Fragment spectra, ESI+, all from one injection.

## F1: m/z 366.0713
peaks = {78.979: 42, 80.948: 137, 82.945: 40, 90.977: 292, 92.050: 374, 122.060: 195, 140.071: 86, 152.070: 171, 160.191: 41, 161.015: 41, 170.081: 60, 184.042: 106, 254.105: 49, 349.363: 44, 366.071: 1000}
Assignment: Ion formula C16H14F2N3O3S+; adduct and structure open. Class: Benzimidazoles. Confidence 0.96. Retention time: 3.2 min.
Possible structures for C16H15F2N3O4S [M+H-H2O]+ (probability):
- 0.30 Pantoprazole, COc1ccnc(CS(=O)c2nc3cc(OC(F)F)ccc3[nH]2)c1OC
- 0.70 other
Peak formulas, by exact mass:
- 122.060 C7H8NO+
- 140.071 C7H10NO2+
- 152.070 C8H10NO2+
- 184.042 C8H10NO2S+ (loss of C8H4F2N2O)
- 254.105 C15H14N2O2+•
- 366.071 precursor

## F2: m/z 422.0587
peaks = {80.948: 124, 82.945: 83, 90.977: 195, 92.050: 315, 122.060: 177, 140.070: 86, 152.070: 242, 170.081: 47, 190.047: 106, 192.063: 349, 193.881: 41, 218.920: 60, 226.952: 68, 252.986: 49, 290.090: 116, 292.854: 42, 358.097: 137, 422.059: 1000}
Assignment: Ion formula C16H15F2N3NaO5S+; adduct and structure open. Retention time: 3.5 min.

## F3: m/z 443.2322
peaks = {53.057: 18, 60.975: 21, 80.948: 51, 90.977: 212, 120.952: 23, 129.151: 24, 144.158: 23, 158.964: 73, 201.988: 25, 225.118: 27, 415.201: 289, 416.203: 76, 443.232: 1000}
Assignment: Best ion formula, uncertain: C28H31N2O3+. Retention time: 4.8 min.

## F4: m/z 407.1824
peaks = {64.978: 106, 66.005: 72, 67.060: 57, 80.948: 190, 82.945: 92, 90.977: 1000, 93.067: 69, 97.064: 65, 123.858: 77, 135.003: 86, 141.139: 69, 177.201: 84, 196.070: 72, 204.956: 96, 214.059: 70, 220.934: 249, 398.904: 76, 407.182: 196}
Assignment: By mass alone: 141.139 C8H17N2+, 97.064 C6H9O+. Retention time: 5.4 min.

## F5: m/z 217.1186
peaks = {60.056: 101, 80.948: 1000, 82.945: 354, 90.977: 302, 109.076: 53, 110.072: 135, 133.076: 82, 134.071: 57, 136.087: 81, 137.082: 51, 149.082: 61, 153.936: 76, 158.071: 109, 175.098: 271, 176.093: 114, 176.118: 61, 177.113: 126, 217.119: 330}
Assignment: Best ion formula, uncertain: C10H13N6+. A better scan would help confirm this. Retention time: 8.3 min.

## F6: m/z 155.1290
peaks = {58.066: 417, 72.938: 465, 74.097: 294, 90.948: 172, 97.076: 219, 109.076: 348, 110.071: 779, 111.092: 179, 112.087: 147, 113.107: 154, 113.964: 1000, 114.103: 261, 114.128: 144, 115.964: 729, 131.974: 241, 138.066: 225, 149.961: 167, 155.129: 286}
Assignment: Best ion formula, uncertain: C7H15N4+. Retention time: 8.3 min.

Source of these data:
Organism or sample type: Homo sapiens
Acquired on: Q Exactive
Study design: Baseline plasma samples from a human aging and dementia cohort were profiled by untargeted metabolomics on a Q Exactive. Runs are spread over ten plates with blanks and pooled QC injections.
Material: blood plasma
Data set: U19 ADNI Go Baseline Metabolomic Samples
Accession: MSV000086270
